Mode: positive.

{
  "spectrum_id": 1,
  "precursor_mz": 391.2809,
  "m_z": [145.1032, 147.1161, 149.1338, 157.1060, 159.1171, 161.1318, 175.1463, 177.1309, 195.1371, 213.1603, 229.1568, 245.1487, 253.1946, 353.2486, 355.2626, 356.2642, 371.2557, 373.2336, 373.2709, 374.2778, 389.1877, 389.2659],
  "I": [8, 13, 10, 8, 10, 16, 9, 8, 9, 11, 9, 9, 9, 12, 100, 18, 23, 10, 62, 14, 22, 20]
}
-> Tentative composition C24H39O4+. Class: Steroids and steroid derivatives. Confidence 0.57. Retention 296 s.
Peaks:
m/z 147.1161 C11H15+
m/z 149.1338 C11H17+
m/z 159.1171 C12H15+
m/z 161.1318 C12H17+
m/z 175.1463 C13H19+
m/z 195.1371 C12H19O2+
m/z 229.1568 C16H21O+
m/z 355.2626 C24H35O2+
m/z 373.2709 C24H37O3+

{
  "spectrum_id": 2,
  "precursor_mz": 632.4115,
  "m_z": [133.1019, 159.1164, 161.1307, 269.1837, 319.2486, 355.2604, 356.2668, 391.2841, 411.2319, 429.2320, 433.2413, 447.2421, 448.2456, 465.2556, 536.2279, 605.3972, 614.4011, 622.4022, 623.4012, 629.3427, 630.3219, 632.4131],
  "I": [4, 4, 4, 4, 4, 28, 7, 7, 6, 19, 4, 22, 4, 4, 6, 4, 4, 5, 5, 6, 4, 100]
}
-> Tentative composition C36H58NO8+. A better scan would help confirm this. Confidence 0.61. Retention 311 s.
Peaks:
m/z 133.1019 C10H13+
m/z 159.1164 C12H15+
m/z 161.1307 C12H17+
m/z 319.2486 C17H35O5+
m/z 355.2604 C24H35O2+
m/z 391.2841 C24H39O4+
m/z 447.2421 C25H35O7+
m/z 614.4011 C36H56NO7+
m/z 632.4131 C36H58NO8+ precursor

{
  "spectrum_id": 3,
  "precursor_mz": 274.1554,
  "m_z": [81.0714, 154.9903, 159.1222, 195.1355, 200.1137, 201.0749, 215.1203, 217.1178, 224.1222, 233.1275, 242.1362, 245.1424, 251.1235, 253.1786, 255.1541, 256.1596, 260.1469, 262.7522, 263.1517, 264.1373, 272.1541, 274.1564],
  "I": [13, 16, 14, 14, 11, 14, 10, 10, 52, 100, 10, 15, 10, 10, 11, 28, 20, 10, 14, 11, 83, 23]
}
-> Low-mass fragments fit 81.0714 C6H9+. Retention 312 s.

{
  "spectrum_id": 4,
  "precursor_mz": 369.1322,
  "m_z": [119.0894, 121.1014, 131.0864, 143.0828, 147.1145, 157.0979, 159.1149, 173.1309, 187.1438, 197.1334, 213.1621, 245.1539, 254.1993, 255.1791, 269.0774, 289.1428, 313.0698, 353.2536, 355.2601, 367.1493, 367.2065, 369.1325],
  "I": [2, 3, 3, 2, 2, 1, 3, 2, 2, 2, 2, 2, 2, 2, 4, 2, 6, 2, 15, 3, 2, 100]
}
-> Neutral losses: C4H8 to 313.0698. Low-mass fragments fit 121.1014 C9H13+. Retention 289 s.

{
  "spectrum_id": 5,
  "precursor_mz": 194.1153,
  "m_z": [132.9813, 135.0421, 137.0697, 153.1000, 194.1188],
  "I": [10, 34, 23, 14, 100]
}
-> Tentative composition C11H16NO2+. A better scan would help confirm this. Retention 320 s.

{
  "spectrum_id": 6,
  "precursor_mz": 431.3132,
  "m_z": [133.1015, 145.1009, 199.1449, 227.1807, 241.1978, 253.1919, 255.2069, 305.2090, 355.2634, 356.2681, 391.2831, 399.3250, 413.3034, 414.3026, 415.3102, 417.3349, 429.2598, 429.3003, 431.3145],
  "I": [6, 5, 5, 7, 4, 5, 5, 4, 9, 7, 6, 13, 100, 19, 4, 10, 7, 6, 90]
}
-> Tentative composition C27H43O4+. Confidence 0.88. Retention 294 s.
Peaks:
m/z 133.1015 C10H13+
m/z 145.1009 C11H13+
m/z 227.1807 C17H23+
m/z 305.2090 C19H29O3+
m/z 355.2634 C24H35O2+
m/z 391.2831 C24H39O4+
m/z 413.3034 C27H41O3+
m/z 431.3145 C27H43O4+ precursor

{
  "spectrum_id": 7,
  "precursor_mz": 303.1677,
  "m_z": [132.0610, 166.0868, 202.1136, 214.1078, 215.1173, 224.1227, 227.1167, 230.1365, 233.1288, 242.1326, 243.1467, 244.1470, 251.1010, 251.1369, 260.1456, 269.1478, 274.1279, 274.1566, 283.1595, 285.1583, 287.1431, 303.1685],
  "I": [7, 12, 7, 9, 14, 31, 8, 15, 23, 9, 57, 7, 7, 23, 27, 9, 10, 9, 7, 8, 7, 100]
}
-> C17H23N2O3+; most likely C17H22N2O3 as [M+H]+. No structure assigned. A better scan would help confirm this. Confidence 0.75. Retention 297 s.
Peaks:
m/z 166.0868 C9H12NO2+
m/z 215.1173 C13H15N2O+
m/z 227.1167 C14H15N2O+
m/z 233.1288 C13H17N2O2+
m/z 243.1467 C15H19N2O+
m/z 251.1369 C13H19N2O3+
m/z 285.1583 C17H21N2O2+
m/z 303.1685 C17H23N2O3+ precursor

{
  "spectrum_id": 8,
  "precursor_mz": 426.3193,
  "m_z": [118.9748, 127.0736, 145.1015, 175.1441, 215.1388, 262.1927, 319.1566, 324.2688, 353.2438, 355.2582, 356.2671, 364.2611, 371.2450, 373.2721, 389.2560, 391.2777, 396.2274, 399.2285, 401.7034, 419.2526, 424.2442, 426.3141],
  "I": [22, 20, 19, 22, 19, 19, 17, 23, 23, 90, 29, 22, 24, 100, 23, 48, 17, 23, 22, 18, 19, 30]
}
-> Ion formula C24H44NO5+; adduct and structure open. A better scan would help confirm this. Much of the strong signal is not assigned to this ion. Retention 316 s.

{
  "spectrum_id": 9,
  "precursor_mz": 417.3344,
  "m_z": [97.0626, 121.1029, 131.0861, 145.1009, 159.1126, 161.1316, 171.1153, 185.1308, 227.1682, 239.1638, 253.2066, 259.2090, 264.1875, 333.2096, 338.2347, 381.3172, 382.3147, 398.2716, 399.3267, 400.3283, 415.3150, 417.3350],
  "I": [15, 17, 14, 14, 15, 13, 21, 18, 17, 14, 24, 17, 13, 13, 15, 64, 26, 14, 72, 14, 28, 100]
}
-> Tentative composition C27H45O3+. Retention 296 s.

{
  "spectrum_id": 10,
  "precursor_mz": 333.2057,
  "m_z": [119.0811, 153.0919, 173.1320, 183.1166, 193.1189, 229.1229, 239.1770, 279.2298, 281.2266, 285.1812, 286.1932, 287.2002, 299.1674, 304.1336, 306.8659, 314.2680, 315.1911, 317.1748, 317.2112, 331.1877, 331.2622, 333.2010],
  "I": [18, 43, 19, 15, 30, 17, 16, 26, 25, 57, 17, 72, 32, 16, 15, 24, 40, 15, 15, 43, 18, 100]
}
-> Neutral losses: CH2O2 to 287.2002. Retention 307 s.

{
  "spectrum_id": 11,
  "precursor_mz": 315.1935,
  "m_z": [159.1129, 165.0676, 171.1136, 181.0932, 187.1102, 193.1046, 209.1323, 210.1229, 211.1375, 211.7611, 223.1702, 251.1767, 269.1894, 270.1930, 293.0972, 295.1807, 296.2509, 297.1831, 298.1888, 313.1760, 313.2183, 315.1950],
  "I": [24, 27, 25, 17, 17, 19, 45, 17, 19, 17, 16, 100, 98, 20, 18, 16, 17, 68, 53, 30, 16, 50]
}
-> Tentative composition C20H27O3+. Much of the strong signal is not assigned to this ion. Retention 292 s.

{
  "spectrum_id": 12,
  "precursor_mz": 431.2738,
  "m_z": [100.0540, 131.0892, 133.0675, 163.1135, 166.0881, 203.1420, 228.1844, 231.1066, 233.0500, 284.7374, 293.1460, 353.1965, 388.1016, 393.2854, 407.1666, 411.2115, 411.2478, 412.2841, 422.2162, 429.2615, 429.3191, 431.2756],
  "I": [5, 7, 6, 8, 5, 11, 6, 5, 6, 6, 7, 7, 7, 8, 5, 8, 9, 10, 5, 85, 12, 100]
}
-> Ion formula C24H40NaO5+; adduct and structure open. A better scan would help confirm this. Retention 319 s.

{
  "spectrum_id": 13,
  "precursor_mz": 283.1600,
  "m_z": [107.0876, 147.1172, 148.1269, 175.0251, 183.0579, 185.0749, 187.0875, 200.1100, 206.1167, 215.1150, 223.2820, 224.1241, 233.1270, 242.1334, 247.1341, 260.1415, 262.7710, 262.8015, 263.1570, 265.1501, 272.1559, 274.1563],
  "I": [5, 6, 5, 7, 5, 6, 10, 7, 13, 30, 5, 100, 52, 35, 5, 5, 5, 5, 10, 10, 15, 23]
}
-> Tentative composition C12H24N2NaO4+. A better scan would help confirm this. Confidence 0.52. Retention 312 s.
Peaks:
m/z 147.1172 C11H15+
m/z 224.1241 C10H19NNaO3+
m/z 265.1501 C12H22N2NaO3+

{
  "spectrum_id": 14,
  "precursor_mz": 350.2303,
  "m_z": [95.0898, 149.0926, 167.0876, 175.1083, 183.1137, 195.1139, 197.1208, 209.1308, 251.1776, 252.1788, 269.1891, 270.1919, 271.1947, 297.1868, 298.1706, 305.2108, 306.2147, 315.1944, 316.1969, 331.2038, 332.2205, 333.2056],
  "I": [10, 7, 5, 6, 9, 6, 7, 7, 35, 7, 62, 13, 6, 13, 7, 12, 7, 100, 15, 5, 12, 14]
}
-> Tentatively CC(C)(O)c1ccc2c(c1)C(O)CC1C(C)(C(=O)O)CCCC21C or a related isomer (C20H28O4, [M+NH4]+). Confidence 0.61. Retention 304 s.
Peaks:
m/z 251.1776 C19H23+
m/z 269.1891 C19H25O+
m/z 297.1868 C20H25O2+
m/z 305.2108 C19H29O3+
m/z 315.1944 C20H27O3+
m/z 332.2205 C20H30NO3+
m/z 333.2056 C20H29O4+
Possible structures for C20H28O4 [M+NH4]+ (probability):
CC(C)(O)c1ccc2c(c1)C(O)CC1C(C)(C(=O)O)CCCC21C 0.26
CC(CO)c1ccc2c(c1)C(O)CC1C(C)(C(=O)O)CCCC21C 0.12
1beta,7beta-Dihydroxydehydroabietic acid, CC(C)c1ccc2c(c1)C(O)CC1C(C)(C(=O)O)CCC(O)C21C 0.05
CC(C)(O)c1ccc2c(c1)CCC1C(C)(C(=O)O)CCC(O)C21C 0.03
CC(O)(CO)c1ccc2c(c1)CCC1C(C)(C(=O)O)CCCC21C 0.03
other 0.51

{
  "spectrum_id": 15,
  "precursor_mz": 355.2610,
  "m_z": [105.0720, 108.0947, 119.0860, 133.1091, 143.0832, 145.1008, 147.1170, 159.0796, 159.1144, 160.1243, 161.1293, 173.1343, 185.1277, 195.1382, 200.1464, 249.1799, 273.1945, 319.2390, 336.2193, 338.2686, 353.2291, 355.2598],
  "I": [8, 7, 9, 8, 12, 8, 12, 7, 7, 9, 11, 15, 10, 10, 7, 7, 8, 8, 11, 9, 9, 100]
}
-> Ion formula C24H35O2+; adduct and structure open. A better scan would help confirm this. Retention 316 s.

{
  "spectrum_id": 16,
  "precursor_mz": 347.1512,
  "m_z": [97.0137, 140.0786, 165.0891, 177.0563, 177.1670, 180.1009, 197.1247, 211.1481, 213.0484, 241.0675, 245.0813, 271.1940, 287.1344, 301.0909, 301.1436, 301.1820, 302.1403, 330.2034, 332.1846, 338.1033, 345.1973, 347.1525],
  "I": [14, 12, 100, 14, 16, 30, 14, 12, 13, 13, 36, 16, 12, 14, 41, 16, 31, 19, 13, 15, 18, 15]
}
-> Tentative composition C16H27O6S+. A better scan would help confirm this. Much of the strong signal is not assigned to this ion. Retention 291 s.

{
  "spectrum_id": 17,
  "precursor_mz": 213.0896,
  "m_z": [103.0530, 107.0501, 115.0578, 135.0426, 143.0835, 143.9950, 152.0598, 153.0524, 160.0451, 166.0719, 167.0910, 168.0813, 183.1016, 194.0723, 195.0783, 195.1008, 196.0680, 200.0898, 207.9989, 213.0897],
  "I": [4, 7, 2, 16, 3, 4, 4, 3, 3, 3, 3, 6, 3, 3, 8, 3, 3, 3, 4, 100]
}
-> Tentative composition C14H13O2+. Retention 302 s.

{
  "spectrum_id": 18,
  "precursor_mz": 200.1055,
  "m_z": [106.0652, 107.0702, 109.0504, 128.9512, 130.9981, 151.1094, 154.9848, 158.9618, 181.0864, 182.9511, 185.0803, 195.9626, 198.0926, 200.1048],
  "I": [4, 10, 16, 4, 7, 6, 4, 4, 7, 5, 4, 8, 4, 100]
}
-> Ion formula C13H14NO+; adduct and structure open. A better scan would help confirm this. Retention 317 s.

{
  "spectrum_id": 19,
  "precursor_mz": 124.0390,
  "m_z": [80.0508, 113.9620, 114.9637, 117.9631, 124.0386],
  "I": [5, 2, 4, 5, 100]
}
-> Ion formula C6H6NO2+; adduct and structure open. A better scan would help confirm this. Retention 286 s.

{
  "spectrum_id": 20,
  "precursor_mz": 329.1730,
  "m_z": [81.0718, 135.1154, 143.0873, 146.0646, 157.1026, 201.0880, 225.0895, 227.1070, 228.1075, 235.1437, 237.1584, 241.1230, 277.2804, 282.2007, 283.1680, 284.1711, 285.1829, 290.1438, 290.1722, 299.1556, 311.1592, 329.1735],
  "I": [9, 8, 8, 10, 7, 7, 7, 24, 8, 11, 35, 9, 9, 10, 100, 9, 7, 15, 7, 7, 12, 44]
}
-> Tentative composition C20H25O4+. Confidence 0.59. Retention 288 s.
Peaks:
m/z 135.1154 C10H15+
m/z 157.1026 C12H13+
m/z 225.0895 C15H13O2+
m/z 227.1070 C15H15O2+
m/z 241.1230 C16H17O2+
m/z 283.1680 C19H23O2+
m/z 285.1829 C19H25O2+
m/z 329.1735 C20H25O4+ precursor

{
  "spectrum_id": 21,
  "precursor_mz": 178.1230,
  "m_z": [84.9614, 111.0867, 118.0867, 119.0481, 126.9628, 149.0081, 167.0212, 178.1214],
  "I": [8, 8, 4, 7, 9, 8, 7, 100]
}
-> Ion formula C11H16NO+; adduct and structure open. A better scan would help confirm this. Retention 317 s.

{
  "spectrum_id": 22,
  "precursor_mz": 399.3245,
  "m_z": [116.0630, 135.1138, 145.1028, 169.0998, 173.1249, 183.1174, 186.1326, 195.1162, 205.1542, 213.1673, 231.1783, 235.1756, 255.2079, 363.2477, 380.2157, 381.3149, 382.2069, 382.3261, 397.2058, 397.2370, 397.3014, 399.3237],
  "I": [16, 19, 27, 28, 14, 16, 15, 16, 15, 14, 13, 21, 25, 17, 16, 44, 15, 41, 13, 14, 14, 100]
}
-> Tentative composition C27H43O2+. Much of the strong signal is not assigned to this ion. Retention 296 s.

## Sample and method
Organism or sample type: Mus musculus
Acquired on: maXis
Preparation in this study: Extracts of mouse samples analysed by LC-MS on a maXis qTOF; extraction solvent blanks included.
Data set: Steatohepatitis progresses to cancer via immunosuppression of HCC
